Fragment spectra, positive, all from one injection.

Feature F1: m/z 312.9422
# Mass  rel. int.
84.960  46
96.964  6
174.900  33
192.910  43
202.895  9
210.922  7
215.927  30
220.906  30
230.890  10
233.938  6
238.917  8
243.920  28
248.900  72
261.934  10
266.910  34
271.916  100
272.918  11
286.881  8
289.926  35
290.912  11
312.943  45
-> Reads as inorganic or metal-containing ion. RT = 204 s

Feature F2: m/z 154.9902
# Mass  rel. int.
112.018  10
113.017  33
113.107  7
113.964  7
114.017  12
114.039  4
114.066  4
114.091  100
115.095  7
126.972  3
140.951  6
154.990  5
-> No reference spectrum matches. Formula: undetermined. RT = 204 s

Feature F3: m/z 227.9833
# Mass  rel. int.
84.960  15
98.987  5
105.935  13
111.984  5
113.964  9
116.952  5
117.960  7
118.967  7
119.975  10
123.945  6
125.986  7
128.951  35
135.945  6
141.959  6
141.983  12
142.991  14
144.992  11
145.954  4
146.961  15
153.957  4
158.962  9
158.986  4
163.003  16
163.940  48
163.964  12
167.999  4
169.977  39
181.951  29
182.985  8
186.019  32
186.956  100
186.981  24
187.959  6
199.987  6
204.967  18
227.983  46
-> Reads as inorganic or metal-containing ion. RT = 203 s

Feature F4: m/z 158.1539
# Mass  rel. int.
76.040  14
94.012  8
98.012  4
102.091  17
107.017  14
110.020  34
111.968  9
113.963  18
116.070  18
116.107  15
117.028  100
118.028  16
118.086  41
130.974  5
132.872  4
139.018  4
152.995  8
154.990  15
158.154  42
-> Best ion formula, uncertain: C9H20NO+. Some main peaks are unassigned, so the spectrum may be mixed. RT = 204 s

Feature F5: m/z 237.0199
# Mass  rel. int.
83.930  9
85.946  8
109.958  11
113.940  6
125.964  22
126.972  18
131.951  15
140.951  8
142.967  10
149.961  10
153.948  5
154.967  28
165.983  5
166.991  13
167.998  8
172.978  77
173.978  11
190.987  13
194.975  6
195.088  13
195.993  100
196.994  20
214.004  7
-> Reads as inorganic or metal-containing ion. RT = 203 s

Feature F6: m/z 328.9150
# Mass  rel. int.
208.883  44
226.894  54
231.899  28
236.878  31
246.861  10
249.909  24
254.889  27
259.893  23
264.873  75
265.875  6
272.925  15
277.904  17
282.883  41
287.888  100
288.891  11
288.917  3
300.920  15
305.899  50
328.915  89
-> Reads as inorganic or metal-containing ion. RT = 205 s

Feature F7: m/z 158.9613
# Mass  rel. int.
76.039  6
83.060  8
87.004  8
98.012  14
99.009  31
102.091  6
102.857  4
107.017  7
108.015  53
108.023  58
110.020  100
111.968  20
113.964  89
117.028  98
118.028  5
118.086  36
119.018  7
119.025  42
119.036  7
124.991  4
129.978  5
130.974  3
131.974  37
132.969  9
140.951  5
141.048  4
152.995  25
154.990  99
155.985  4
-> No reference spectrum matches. Formula: undetermined. RT = 202 s

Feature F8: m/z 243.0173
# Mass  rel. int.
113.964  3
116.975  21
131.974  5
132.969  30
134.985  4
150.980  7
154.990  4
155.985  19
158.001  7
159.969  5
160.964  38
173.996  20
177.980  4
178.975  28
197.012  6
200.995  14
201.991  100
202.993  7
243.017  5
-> Reads as inorganic or metal-containing ion. RT = 203 s

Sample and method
MS platform: Q Exactive
Method: C18 RP-UHPLC, Q Exactive, positive mode
Run type: blank
Repository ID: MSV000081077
